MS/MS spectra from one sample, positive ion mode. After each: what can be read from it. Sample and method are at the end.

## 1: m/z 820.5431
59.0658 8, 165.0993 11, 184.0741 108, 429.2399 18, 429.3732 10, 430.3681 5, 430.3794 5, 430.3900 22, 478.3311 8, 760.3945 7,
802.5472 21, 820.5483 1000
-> Probably PC 38:7;O, C46H78NO9P, as [M+H]+. Eluted at 4.4 min.
Annotated peaks: 820.5483: C46H79NO9P+ (precursor) | 430.3900: C25H52NO4+ | 430.3681: C28H48NO2+ | 429.3732: C29H49O2+ | 184.0741: C5H15NO4P+

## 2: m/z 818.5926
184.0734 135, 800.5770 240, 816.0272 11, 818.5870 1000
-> Ion formula probably C44H85NO10P+. This scan alone may not settle the call. Eluted at 4.3 min.
Annotated peaks: 818.5870: C44H85NO10P+ (precursor) | 800.5770: C44H83NO9P+ (loss of H2O) | 184.0734: C5H15NO4P+

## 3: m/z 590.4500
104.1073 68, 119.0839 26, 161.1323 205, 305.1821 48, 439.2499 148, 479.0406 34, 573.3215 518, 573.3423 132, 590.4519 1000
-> Low-mass fragments fit 161.1323 C12H17+, 104.1073 C5H14NO+. Eluted at 4.1 min.

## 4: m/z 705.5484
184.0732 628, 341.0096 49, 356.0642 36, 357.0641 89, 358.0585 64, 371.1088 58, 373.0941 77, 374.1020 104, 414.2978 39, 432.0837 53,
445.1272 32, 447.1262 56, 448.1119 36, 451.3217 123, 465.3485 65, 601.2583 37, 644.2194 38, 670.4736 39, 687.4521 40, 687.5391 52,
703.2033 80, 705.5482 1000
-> Ranked ion formulas (unconfirmed): C38H78N2O7P+ (score 0.30, explains 63%). Eluted at 4.5 min.

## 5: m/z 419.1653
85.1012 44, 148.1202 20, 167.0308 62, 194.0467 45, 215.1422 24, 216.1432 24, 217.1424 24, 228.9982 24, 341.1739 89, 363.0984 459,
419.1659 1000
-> Ion formula probably C20H28NaO8+. Eluted at 4.7 min.

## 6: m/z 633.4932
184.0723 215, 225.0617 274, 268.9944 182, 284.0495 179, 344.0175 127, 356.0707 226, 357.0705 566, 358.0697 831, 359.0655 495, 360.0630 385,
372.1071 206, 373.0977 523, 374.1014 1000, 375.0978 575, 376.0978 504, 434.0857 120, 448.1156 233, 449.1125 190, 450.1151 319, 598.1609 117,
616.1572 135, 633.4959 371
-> Ion formula probably C34H70N2O6P+. Eluted at 4.0 min.

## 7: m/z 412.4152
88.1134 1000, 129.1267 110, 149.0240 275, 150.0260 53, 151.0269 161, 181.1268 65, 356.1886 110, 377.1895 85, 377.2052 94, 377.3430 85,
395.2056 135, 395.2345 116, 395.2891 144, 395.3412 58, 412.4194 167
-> Low-mass fragments fit 88.1134 C5H14N+. Ranked ion formulas (unconfirmed): C26H54NO2+ (score 0.15, explains 25%). Eluted at 4.1 min.

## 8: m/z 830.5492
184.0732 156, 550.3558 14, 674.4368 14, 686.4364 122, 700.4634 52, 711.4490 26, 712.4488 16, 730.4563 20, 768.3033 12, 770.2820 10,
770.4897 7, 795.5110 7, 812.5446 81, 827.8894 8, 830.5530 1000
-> Ion formula probably C44H81NO11P+. Eluted at 3.8 min.
Annotated peaks: 830.5530: C44H81NO11P+ (precursor) | 812.5446: C44H79NO10P+ (loss of H2O) | 730.4563: C42H67O8P+• | 712.4488: C42H65O7P+• | 711.4490: C38H66NO9P+• | 686.4364: C36H65NO9P+ (loss of C8H16O2) | 674.4368: C35H65NO9P+ (loss of C9H16O2) | 184.0732: C5H15NO4P+

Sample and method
Species: Homo sapiens
Time: visit 3
Clinical group: metabolic syndrome
Material: plasma
Data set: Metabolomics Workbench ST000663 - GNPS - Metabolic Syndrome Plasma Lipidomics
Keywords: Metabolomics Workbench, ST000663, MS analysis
